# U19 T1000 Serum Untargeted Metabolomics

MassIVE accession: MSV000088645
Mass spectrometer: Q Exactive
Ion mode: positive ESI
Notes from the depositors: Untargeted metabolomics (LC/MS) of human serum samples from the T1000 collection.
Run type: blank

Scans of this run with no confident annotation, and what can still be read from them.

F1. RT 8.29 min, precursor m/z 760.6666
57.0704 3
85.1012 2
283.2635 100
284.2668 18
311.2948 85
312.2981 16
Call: [M+NH4]+ of C44H86O8; probably CCCCCCCCCCCCCCCCCC(=O)OCCOCCOCCOCCOCCOC(=O)CCCCCCCCCCCCCCC or a near isomer.
Peak assignments: 283.2635 C18H35O2+; 311.2948 C20H39O2+
Chance of each structure for C44H86O8 [M+NH4]+: CCCCCCCCCCCCCCCCCC(=O)OCCOCCOCCOCCOCCOC(=O)CCCCCCCCCCCCCCC (0.78); not listed (0.22)

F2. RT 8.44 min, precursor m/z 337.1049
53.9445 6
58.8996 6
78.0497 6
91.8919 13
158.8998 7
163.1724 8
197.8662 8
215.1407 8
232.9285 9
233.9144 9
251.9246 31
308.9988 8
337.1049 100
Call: Ion formula C18H18NaO5+; adduct and structure open. Another ion of the same compound would help confirm this.

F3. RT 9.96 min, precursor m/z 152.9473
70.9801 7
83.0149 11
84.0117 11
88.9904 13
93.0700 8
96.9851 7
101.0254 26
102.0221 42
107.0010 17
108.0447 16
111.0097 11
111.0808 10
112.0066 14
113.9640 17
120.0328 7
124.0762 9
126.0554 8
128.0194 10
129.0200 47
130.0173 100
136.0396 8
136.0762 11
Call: Formula: undetermined. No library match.
